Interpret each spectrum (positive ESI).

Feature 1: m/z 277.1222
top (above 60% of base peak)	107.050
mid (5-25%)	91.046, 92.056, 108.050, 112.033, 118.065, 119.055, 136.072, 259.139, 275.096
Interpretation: C14H17N2O4+; most likely C14H16N2O4 as [M+H]+. No structure assigned. A better scan would help confirm this. Estimated probability 0.74. Retention time: 266 s.
Ranked candidates for C14H16N2O4 [M+H]+: cyclo(3-Hydroxy-Pro-Tyr), O=C1NC(Cc2ccc(O)cc2)C(=O)N2CC(O)CC12: 27%; none of these: 73%
Annotated peaks: 107.050 C7H7O+; 118.065 C8H8N+

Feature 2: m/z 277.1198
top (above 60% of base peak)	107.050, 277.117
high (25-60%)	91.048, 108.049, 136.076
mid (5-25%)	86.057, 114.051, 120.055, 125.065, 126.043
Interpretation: C14H17N2O4+; most likely C14H16N2O4 as [M+H]+. No structure assigned. Estimated probability 0.80. Retention time: 263 s.
Ranked candidates for C14H16N2O4 [M+H]+: cyclo(3-Hydroxy-Pro-Tyr), O=C1NC(Cc2ccc(O)cc2)C(=O)N2CC(O)CC12: 37%; none of these: 63%
Annotated peaks: 107.050 C7H7O+; 136.076 C8H10NO+; 277.117 precursor

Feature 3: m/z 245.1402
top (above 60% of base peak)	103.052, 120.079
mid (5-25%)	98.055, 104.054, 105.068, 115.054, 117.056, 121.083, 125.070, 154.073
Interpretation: Precursor loses C3H9NO2 to 154.073. Candidate ion formulas, none certain: C13H17N4O+ (score 0.31, explains 61%). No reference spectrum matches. Retention time: 503 s.

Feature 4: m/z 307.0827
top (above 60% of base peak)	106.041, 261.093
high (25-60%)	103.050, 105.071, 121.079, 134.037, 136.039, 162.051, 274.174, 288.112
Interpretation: No formula scored well. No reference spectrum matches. Retention time: 615 s.

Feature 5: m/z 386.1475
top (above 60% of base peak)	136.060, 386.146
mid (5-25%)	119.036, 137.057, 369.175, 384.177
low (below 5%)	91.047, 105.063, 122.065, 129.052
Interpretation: C18H20N5O5+; most likely C18H19N5O5 as [M+H]+. No structure assigned. A better scan would help confirm this. Estimated probability 0.92. Retention time: 488 s.
Ranked candidates for C18H19N5O5 [M+H]+: Cc1ccc(C(=O)OCC2OC(n3cnc4c(N)ncnc43)C(O)C2O)cc1: 12%; Nc1ncnc2c1ncn2C1OC(COC(=O)Cc2ccccc2)C(O)C1O: 9%; none of these: 79%

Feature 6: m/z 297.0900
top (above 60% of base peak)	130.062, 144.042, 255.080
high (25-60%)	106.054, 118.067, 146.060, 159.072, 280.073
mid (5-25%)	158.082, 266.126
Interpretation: No formula scored well. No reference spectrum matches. Retention time: 543 s.

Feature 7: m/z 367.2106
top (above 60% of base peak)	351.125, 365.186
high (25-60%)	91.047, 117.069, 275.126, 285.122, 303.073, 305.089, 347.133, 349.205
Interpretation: No formula scored well. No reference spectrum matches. Retention time: 687 s.

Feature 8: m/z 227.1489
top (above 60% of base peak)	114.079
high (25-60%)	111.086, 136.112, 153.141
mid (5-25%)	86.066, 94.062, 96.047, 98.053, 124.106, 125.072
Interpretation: Possibly a dimer of the ion at 114.079. Small ions: 125.072 C6H9N2O+. No formula scored well. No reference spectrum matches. Retention time: 383 s.

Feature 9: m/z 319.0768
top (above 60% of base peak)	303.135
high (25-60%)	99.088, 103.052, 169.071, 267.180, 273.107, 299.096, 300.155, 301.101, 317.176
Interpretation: No formula scored well. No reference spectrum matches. Retention time: 547 s.

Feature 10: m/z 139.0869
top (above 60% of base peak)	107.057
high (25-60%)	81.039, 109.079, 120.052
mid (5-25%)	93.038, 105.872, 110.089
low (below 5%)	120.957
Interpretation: The ion is C7H11N2O+. A better scan would help confirm this. Some main peaks are unassigned, so the spectrum may be mixed. Retention time: 264 s.

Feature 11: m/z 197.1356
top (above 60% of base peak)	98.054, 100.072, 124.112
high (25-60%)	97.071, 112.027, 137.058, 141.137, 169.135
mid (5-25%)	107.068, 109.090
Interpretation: Small ions: 107.068 C4H11O3+. No formula scored well. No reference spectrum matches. Retention time: 349 s.

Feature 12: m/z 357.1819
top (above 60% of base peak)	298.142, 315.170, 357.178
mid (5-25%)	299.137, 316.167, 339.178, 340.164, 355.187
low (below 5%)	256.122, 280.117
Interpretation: Ion formula probably C20H25N2O4+. Estimated probability 0.53. Retention time: 497 s.
Annotated peaks: 298.142 C18H20NO3+ (C2H5NO lost); 299.137 C17H19N2O3+ (C3H6O lost); 315.170 C18H23N2O3+ (C2H2O lost); 357.178 precursor

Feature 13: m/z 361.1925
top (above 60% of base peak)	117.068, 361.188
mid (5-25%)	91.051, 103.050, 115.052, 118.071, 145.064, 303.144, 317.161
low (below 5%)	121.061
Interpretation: Ion formula probably C23H25N2O2+. Estimated probability 0.58. Retention time: 581 s.
Annotated peaks: 91.051 C2H7N2O2+; 103.050 C3H7N2O2+; 117.068 C9H9+; 145.064 C10H9O+; 317.161 C21H21N2O+ (C2H4O lost); 361.188 precursor

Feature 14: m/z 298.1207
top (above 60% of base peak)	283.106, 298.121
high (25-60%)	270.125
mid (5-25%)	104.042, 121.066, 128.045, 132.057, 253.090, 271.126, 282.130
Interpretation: Precursor loses CO to 270.125. Candidate ion formulas, none certain: C14H21NO4P+ (score 0.24, explains 52%). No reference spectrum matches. Retention time: 396 s.

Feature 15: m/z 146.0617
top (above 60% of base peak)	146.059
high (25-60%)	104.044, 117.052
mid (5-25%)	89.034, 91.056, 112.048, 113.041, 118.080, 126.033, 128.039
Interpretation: Ion formula probably C9H8NO+. A better scan would help confirm this. Some main peaks are unassigned, so the spectrum may be mixed. Retention time: 310 s.

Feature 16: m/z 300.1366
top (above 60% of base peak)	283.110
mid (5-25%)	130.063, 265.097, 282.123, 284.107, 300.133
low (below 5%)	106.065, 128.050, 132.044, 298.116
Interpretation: Precursor loses NH3 to 283.110, H2O to 282.123. Candidate ion formulas, none certain: C13H22N3O3S+ (score 0.27, explains 81%). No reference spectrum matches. Retention time: 426 s.

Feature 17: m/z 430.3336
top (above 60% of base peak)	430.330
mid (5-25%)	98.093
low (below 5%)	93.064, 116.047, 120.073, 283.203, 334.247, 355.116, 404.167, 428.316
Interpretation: Ion formula probably C27H44NO3+. Retention time: 633 s.

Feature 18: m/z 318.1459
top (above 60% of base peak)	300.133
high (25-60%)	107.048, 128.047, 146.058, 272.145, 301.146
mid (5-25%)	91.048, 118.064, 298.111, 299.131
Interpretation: Ion formula probably C16H20N3O4+. Estimated probability 0.60. Retention time: 482 s.
Annotated peaks: 107.048 C7H7O+; 118.064 C8H8N+; 146.058 C9H8NO+; 300.133 C16H18N3O3+ (H2O lost)

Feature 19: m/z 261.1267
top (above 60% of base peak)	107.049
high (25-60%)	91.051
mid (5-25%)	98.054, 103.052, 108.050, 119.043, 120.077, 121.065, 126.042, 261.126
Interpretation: Tentatively cyclo(tyrosyl-prolyl), O=C1NC(Cc2ccc(O)cc2)C(=O)N2CCCC12 or a related isomer (C14H16N2O3, [M+H]+). Estimated probability 0.70. Retention time: 317 s.
Ranked candidates for C14H16N2O3 [M+H]+: cyclo(tyrosyl-prolyl), O=C1NC(Cc2ccc(O)cc2)C(=O)N2CCCC12: 70%; O=C1NC2CCCN(C2=O)C1Cc1ccc(O)cc1: 4%; none of these: 26%
Annotated peaks: 91.051 C2H7N2O2+; 107.049 C7H7O+; 119.043 C3H7N2O3+; 121.065 C8H9O+

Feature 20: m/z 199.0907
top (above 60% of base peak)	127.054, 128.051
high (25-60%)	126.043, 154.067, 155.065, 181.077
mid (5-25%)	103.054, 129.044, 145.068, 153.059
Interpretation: Precursor loses H2O to 181.077, CH3NO to 154.067. No formula scored well. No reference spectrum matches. Retention time: 385 s.

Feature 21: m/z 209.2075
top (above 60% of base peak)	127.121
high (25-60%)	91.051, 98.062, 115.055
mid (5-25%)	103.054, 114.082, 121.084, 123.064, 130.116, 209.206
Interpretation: No formula scored well. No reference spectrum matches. Retention time: 598 s.

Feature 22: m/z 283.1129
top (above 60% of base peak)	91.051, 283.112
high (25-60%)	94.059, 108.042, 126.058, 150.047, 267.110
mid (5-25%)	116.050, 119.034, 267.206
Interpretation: No formula scored well. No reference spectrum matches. Retention time: 421 s.

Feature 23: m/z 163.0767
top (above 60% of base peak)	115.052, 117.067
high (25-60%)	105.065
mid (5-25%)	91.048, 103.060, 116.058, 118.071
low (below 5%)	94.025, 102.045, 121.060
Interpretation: Ion formula probably C10H11O2+. Another ion of the same compound would help confirm this. Some main peaks are unassigned, so the spectrum may be mixed. Retention time: 578 s.

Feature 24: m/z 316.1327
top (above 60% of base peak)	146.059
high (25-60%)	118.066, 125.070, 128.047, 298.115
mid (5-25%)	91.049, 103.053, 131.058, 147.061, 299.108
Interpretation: Candidate ion formulas, none certain: C16H18N3O4+ (score 0.15, explains 80%). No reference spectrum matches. Retention time: 327 s.

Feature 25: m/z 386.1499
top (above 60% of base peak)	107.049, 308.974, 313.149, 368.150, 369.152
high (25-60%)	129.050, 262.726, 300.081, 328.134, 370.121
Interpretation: Ion formula probably C18H20N5O5+. A better scan would help confirm this. Retention time: 486 s.

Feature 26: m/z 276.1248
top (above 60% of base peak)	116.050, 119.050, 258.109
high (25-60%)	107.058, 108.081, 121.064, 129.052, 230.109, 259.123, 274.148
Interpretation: Ion formula probably C15H18NO4+. Retention time: 538 s.

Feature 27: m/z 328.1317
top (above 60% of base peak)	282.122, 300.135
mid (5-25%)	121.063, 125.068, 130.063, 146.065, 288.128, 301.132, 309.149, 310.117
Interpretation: Precursor loses H2O to 310.117, CO to 300.135, CH2O2 to 282.122. No formula scored well. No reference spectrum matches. Retention time: 483 s.

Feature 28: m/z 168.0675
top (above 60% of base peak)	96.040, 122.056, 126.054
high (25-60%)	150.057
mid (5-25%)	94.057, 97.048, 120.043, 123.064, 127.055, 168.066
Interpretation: Ion formula probably C8H10NO3+. Some main peaks are unassigned, so the spectrum may be mixed. Retention time: 720 s.

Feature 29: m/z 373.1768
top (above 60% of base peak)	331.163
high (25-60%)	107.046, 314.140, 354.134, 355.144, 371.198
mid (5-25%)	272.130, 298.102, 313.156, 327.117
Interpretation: Ion formula probably C20H25N2O5+. Estimated probability 0.56. Retention time: 513 s.
Ranked candidates for C20H24N2O5 [M+H]+: diamfenetide, CC(=O)Nc1ccc(OCCOCCOc2ccc(NC(C)=O)cc2)cc1: 49%; none of these: 51%
Annotated peaks: 107.046 C2H7N2O3+; 313.156 C18H21N2O3+ (C2H4O2 lost); 314.140 C18H20NO4+ (C2H5NO lost); 327.117 C19H19O5+ (CH6N2 lost); 331.163 C18H23N2O4+ (C2H2O lost)

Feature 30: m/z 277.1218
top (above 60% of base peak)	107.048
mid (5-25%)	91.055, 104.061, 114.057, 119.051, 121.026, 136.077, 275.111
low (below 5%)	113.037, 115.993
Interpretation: C14H17N2O4+; most likely C14H16N2O4 as [M+H]+. No structure assigned. A better scan would help confirm this. Estimated probability 0.74. Retention time: 265 s.
Ranked candidates for C14H16N2O4 [M+H]+: cyclo(3-Hydroxy-Pro-Tyr), O=C1NC(Cc2ccc(O)cc2)C(=O)N2CC(O)CC12: 27%; none of these: 73%
Annotated peaks: 91.055 C7H7+; 107.048 C7H7O+; 113.037 C9H5+; 136.077 C8H10NO+

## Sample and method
Source: Streptomyces
Instrument: micrOTOF-Q II
Study design: Marine bacteria isolated from Brazilian waters were grown in A1 liquid medium and extracted with ethyl acetate. The design compares different isolates against a medium-only control.
Preparation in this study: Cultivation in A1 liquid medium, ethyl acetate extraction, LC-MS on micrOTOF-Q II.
Medium: A1 liquid medium
Extract: ethyl acetate
Method: micrOTOF-Q II
Strain: BRB-033
Material: bacterial culture extract
Study: Marine Bacteria from Sao / Brazil
MassIVE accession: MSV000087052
